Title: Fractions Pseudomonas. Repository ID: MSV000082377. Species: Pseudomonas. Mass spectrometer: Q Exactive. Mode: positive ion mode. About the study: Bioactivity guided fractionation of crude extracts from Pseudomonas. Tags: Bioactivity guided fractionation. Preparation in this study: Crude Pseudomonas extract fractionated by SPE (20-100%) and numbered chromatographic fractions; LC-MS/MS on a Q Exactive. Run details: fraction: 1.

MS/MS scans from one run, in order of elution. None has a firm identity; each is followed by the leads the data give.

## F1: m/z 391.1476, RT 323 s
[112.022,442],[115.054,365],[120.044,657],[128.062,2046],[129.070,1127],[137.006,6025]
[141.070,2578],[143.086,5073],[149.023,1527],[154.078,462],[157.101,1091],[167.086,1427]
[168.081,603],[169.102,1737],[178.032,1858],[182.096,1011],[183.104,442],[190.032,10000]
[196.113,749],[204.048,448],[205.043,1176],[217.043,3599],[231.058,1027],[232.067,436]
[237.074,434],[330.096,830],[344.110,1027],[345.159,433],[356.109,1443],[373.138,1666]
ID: Ranked ion formulas (unconfirmed): C23H23N2O2S+ (96% of fragment height); C20H24FN2O3S+ (96% of fragment height). The first would be C23H22N2O2S as [M+H]+. Under C23H23N2O2S+: peaks explained: 373.138 C23H21N2OS+, 356.109 C23H18NOS+, 345.159 C22H21N2O2+, 344.110 C22H18NOS+, 330.096 C21H16NOS+, 237.074 C16H13S+, 231.058 C12H11N2OS+, 217.043 C11H9N2OS+, 205.043 C10H9N2OS+, 204.048 C11H10NOS+, 196.113 C14H14N+, 190.032 C10H8NOS+, 182.096 C13H12N+, 178.032 C9H8NOS+, 169.102 C13H13+, 168.081 C12H10N+, 157.101 C12H13+, 143.086 C11H11+, 141.070 C11H9+, 137.006 C7H5OS+, 129.070 C10H9+, 120.044 C7H6NO+, 112.022 C5H6NS+. Losses from the precursor: H2O to 373.138, H2O + NH3 to 356.109.

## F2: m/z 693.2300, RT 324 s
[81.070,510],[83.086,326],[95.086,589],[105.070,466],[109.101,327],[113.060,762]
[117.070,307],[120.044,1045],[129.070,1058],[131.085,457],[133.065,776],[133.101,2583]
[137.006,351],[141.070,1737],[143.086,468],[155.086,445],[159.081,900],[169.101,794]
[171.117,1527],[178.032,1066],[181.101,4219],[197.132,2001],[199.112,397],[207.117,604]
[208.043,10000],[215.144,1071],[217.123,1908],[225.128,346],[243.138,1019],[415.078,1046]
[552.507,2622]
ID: Small ions: 171.117 C13H15+, 169.101 C13H13+, 141.070 C11H9+, 133.101 C10H13+, 129.070 C10H9+, 113.060 C6H9O2+, 95.086 C7H11+, 81.070 C6H9+.

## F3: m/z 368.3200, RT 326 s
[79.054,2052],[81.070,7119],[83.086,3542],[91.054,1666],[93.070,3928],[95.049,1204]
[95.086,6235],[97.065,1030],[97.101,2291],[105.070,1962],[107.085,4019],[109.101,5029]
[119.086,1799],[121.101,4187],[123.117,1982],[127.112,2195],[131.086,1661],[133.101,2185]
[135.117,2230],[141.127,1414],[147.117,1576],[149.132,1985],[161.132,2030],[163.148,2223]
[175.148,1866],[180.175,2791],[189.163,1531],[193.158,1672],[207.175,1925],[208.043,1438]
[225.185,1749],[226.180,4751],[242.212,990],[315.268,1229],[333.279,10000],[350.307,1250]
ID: Small ions: 163.148 C12H19+, 161.132 C12H17+, 149.132 C11H17+, 147.117 C11H15+, 141.127 C9H17O+, 135.117 C10H15+, 133.101 C10H13+, 131.086 C10H11+, 127.112 C8H15O+, 123.117 C9H15+, 121.101 C9H13+, 119.086 C9H11+, 109.101 C8H13+, 107.085 C8H11+, 105.070 C8H9+, 97.101 C7H13+, 97.065 C6H9O+, 95.086 C7H11+, 95.049 C6H7O+, 93.070 C7H9+, 91.054 C7H7+, 83.086 C6H11+, 81.070 C6H9+, 79.054 C6H7+. Commonly read as 91.054 (benzyl or tropylium), though other structures fit.

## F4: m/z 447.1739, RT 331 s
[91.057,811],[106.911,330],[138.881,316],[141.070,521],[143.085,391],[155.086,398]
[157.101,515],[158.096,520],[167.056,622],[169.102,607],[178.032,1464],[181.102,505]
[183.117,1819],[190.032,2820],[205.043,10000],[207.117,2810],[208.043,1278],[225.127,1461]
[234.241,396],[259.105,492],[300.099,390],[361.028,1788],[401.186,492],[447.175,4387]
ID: Ranked ion formulas (unconfirmed): C26H27N2O3S+ (81% of fragment height). Small ions: 169.102 C13H13+, 158.096 C11H12N+, 157.101 C12H13+, 141.070 C11H9+.

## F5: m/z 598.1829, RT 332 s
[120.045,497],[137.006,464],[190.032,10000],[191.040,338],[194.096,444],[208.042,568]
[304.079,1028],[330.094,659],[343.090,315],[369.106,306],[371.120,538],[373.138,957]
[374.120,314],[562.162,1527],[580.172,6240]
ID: Ranked ion formulas (unconfirmed): C27H33N3NaO9S+ (100% of fragment height). Losses from the precursor: H2O to 580.172, 2 H2O to 562.162.

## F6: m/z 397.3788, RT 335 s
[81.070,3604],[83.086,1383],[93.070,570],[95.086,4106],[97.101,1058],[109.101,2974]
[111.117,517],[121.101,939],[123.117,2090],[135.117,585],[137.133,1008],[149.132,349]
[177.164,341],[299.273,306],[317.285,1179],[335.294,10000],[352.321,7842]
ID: Ranked ion formulas (unconfirmed): C24H49N2O2+ (80% of fragment height). Losses from the precursor: C2H7N to 352.321. Small ions: 137.133 C10H17+, 135.117 C10H15+, 123.117 C9H15+, 121.101 C9H13+, 111.117 C8H15+, 109.101 C8H13+, 97.101 C7H13+, 95.086 C7H11+, 93.070 C7H9+, 83.086 C6H11+, 81.070 C6H9+.

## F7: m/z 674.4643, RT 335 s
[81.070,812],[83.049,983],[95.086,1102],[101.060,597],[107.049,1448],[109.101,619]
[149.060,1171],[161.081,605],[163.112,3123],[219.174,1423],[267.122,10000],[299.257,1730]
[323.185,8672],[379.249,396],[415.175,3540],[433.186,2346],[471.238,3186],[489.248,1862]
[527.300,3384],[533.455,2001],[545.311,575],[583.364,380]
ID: Likely CC(C)(C)c1cc(CCC(=O)OCC(CO)(CO)COC(=O)CCc2cc(C(C)(C)C)c(O)c(C(C)(C)C)c2)cc(C(C)(C)C)c1O (C39H60O8, [M+NH4]+). Class: Benzene and substituted derivatives.
Ranked candidates for C39H60O8 [M+NH4]+: CC(C)(C)c1cc(CCC(=O)OCC(CO)(CO)COC(=O)CCc2cc(C(C)(C)C)c(O)c(C(C)(C)C)c2)cc(C(C)(C)C)c1O, p=0.76 | something else, p=0.24
Peak formulas, by exact mass: m/z 545.311 C31H45O8+ | m/z 533.455 C34H61O4+ | m/z 489.248 C27H37O8+ | m/z 433.186 C23H29O8+ | m/z 323.185 C18H27O5+ | m/z 299.257 C18H35O3+ | m/z 267.122 C14H19O5+ | m/z 219.174 C15H23O+ (*Cc1cc(C(C)(C)C)c(O)c(C(C)(C)C)c1) | m/z 163.112 C11H15O+ | m/z 161.081 C7H13O4+ | m/z 149.060 C9H9O2+ | m/z 109.101 C8H13+ | m/z 107.049 C7H7O+ hydroxybenzyl | m/z 101.060 C5H9O2+ | m/z 95.086 C7H11+ | m/z 83.049 C5H7O+ | m/z 81.070 C6H9+

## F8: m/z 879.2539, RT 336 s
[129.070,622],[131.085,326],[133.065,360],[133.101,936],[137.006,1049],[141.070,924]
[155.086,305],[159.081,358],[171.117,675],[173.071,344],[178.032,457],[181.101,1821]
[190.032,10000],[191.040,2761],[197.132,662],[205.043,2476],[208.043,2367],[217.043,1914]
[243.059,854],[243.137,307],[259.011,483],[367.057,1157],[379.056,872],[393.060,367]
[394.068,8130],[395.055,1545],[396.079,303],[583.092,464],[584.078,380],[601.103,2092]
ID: Small ions: 171.117 C13H15+, 141.070 C11H9+, 133.101 C10H13+, 129.070 C10H9+.
